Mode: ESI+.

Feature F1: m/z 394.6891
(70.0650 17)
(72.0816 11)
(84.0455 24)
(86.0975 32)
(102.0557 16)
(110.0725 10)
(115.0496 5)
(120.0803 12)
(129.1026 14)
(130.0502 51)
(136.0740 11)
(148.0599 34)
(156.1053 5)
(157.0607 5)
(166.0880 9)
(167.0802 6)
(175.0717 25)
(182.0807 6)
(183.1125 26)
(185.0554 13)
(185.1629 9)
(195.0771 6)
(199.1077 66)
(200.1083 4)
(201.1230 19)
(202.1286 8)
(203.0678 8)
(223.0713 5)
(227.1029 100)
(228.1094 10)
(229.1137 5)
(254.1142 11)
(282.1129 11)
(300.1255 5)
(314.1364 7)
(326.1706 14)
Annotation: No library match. No confident formula. By mass alone: 157.0607 C6H9N2O3+, 130.0502 C5H8NO3+, 129.1026 C6H13N2O+, 120.0803 C8H10N+, 70.0650 C4H8N+. Elutes at 169 s.

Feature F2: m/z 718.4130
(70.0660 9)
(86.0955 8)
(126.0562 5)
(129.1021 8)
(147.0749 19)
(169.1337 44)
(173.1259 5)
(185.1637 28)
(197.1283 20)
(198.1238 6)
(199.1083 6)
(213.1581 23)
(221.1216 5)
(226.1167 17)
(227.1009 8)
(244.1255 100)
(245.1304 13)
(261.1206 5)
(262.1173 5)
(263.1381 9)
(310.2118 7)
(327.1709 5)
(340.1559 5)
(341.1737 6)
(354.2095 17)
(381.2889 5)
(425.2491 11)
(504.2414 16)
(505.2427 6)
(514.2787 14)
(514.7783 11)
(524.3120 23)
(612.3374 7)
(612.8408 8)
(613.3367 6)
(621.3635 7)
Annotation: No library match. No confident formula. By mass alone: 169.1337 C9H17N2O+, 129.1021 C6H13N2O+, 86.0955 C5H12N+. Elutes at 202 s.

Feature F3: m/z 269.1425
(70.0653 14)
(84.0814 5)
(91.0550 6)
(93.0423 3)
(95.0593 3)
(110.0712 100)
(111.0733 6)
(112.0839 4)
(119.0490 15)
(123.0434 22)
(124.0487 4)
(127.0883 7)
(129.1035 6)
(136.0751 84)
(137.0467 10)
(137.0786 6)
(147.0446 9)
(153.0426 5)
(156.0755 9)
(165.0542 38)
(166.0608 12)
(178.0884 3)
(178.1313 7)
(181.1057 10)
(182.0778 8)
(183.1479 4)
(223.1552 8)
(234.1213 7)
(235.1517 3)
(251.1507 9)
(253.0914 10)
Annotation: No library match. No confident formula. By mass alone: 84.0814 C5H10N+, 70.0653 C4H8N+. Elutes at 25 s.

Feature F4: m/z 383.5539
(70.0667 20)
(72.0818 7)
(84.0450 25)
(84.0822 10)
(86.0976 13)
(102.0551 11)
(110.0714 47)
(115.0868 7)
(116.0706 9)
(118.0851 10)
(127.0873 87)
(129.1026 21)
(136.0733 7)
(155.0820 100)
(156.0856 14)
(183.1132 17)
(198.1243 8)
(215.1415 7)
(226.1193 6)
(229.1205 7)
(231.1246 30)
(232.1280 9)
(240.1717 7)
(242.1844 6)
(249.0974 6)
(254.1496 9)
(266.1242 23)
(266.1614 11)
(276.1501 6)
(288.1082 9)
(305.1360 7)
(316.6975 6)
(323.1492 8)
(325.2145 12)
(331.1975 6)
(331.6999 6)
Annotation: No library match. No confident formula. By mass alone: 129.1026 C6H13N2O+, 116.0706 C5H10NO2+, 115.0868 C5H11N2O+, 102.0551 C4H8NO2+, 84.0450 C4H6NO+. Elutes at 167 s.

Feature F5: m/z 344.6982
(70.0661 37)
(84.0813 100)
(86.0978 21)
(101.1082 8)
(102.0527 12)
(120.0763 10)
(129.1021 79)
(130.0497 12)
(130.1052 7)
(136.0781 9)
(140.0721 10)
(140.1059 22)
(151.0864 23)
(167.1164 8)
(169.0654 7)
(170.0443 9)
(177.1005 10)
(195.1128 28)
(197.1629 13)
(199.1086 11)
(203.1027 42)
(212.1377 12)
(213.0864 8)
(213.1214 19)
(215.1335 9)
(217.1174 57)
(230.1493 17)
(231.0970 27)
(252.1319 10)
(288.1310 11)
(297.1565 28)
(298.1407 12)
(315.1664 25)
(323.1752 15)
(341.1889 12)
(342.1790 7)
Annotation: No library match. No confident formula. By mass alone: 130.0497 C5H8NO3+, 129.1021 C6H13N2O+, 84.0813 C5H10N+. Elutes at 140 s.

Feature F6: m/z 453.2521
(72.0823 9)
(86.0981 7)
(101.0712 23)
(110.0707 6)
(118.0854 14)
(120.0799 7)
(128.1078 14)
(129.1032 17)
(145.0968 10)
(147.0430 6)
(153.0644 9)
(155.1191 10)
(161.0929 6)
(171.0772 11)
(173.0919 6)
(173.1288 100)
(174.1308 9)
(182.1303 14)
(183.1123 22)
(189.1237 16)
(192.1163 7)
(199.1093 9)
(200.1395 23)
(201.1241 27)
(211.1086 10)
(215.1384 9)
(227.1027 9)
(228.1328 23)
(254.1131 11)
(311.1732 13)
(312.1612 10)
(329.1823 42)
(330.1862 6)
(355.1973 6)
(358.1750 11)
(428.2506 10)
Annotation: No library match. No confident formula. By mass alone: 173.0919 C7H13N2O3+, 145.0968 C6H13N2O2+, 120.0799 C8H10N+, 118.0854 C5H12NO2+, 110.0707 C5H8N3+, 101.0712 C4H9N2O+. Elutes at 175 s.

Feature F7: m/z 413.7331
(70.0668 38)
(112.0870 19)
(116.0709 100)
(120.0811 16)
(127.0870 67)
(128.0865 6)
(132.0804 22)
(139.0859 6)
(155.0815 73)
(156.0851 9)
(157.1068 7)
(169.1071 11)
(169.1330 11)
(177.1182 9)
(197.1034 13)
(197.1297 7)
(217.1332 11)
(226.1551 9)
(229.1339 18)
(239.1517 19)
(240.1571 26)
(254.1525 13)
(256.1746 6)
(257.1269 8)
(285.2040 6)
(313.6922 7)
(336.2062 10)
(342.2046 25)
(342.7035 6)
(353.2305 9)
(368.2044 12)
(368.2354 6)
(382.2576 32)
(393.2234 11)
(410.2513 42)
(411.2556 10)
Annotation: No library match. No confident formula. By mass alone: 132.0804 C9H10N+, 127.0870 C6H11N2O+, 120.0811 C8H10N+, 116.0709 C5H10NO2+. Elutes at 190 s.

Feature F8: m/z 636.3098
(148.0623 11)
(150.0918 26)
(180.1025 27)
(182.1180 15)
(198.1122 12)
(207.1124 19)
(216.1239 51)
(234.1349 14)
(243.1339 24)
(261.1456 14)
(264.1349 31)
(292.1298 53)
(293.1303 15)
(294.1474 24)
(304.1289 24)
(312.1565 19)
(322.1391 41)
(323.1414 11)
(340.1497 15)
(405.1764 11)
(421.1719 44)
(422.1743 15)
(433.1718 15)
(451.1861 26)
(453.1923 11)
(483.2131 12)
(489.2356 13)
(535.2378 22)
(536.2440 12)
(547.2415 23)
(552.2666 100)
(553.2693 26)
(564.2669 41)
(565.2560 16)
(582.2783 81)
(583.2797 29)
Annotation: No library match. No confident formula. Mass differences fit 3 H2O to 582.2783. By mass alone: 150.0918 C9H12NO+. Elutes at 145 s.

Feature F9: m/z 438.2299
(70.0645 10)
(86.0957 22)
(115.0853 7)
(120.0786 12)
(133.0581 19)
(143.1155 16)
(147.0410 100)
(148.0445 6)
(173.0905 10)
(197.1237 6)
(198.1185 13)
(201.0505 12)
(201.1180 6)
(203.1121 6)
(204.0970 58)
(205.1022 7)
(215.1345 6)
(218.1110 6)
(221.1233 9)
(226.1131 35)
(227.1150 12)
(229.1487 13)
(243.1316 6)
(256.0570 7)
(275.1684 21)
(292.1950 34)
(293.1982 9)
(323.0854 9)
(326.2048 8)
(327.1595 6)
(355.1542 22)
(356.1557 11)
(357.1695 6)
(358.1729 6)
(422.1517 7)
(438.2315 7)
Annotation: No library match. No confident formula. By mass alone: 86.0957 C5H12N+, 70.0645 C4H8N+. Elutes at 195 s.

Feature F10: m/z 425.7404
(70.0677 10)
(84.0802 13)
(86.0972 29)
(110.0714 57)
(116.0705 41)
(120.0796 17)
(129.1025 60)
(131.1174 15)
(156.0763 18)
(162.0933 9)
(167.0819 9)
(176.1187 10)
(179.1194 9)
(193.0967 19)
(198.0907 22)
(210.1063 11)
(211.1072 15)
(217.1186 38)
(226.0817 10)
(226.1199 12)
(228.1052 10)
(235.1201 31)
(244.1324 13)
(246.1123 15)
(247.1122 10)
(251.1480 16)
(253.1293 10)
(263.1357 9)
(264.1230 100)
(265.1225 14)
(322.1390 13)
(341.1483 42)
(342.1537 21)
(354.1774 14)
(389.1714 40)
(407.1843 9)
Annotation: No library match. No confident formula. By mass alone: 156.0763 C6H10N3O2+, 129.1025 C6H13N2O+, 116.0705 C5H10NO2+, 84.0802 C5H10N+. Elutes at 141 s.

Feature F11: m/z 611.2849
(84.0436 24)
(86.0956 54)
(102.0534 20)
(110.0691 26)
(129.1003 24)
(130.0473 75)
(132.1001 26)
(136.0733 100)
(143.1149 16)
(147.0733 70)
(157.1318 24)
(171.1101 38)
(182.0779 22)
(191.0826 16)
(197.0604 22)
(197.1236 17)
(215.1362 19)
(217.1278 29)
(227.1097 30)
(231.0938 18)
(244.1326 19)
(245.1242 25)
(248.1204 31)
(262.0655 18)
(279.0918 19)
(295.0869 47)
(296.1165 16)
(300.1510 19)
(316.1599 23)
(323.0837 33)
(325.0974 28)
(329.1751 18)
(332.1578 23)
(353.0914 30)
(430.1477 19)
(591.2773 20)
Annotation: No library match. No confident formula. Mass differences fit HF to 591.2773. By mass alone: 86.0956 C5H12N+, 84.0436 C4H6NO+. Elutes at 193 s.

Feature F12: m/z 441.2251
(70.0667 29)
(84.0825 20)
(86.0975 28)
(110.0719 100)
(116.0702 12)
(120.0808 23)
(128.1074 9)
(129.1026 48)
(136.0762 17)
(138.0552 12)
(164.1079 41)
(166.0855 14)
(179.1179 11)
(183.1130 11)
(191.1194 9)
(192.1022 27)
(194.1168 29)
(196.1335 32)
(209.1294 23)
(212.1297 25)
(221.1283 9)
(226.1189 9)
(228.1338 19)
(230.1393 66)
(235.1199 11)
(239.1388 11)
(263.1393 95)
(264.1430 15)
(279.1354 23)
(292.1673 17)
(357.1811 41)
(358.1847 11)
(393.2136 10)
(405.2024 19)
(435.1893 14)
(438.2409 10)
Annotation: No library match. No confident formula. Mass differences fit 2 H2O to 405.2024. By mass alone: 138.0552 C7H8NO2+, 136.0762 C8H10NO+, 129.1026 C6H13N2O+, 128.1074 C7H14NO+, 120.0808 C8H10N+, 116.0702 C5H10NO2+. Elutes at 180 s.

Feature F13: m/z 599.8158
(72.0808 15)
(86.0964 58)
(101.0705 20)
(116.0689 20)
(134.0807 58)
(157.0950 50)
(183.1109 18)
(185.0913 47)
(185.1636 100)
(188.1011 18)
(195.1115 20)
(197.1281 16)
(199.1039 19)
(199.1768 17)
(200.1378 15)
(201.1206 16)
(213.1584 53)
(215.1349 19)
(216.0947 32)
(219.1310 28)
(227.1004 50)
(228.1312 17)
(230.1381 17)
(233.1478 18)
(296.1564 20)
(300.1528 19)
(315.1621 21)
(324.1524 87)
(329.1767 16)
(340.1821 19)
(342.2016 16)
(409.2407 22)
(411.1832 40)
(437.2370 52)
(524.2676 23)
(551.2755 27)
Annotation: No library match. No confident formula. By mass alone: 134.0807 C5H12NO3+, 101.0705 C4H9N2O+, 86.0964 C5H12N+, 72.0808 C4H10N+. Elutes at 203 s.

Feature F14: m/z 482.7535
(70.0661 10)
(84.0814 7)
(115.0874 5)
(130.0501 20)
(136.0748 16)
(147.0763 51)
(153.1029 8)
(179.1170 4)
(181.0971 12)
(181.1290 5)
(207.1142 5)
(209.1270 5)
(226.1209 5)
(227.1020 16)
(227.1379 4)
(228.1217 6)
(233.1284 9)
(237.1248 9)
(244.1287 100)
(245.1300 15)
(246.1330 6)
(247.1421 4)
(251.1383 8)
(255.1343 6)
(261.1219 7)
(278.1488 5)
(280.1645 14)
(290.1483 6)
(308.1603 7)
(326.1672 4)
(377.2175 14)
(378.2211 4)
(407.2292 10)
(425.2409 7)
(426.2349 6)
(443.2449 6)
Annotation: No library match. No confident formula. By mass alone: 147.0763 C5H11N2O3+, 130.0501 C5H8NO3+, 84.0814 C5H10N+. Elutes at 148 s.

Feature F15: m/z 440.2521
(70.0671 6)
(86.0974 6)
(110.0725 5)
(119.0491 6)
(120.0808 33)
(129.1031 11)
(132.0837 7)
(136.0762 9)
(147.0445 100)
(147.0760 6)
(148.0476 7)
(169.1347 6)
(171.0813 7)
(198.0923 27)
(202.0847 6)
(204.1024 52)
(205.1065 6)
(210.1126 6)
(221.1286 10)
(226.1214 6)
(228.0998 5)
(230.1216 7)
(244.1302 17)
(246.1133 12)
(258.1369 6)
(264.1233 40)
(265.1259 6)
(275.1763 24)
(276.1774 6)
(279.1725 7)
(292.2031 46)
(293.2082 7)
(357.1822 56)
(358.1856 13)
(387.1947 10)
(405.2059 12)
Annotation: C25H34N3O4+; most likely C25H33N3O4 as [M+H]+. No structure assigned. This scan alone may not settle the call. Elutes at 187 s.
Assigned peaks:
  357.1822 = C23H23N3O+•
  292.2031 = C18H28O3+•
  264.1233 = C14H18NO4+
  226.1214 = C15H16NO+
  221.1286 = C12H17N2O2+
  210.1126 = C11H16NO3+
  204.1024 = C12H14NO2+
  147.0760 = C5H11N2O3+
  147.0445 = C9H7O2+
  136.0762 = C8H10NO+
  120.0808 = C8H10N+
  119.0491 = C8H7O+
Chance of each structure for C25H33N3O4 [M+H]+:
  O=C(C=Cc1ccc(O)cc1)NCCCCNCCCNC(=O)CCc1ccc(O)cc1 (in silico), p=0.13
  not listed, p=0.87

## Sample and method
Organism or sample type: Mus musculus
Acquired on: impact
Preparation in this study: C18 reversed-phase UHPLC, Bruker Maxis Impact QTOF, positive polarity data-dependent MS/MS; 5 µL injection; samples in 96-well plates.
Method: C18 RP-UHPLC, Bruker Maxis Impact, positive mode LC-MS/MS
Keywords: GNPS, Metabolomics, mus musculus
Repository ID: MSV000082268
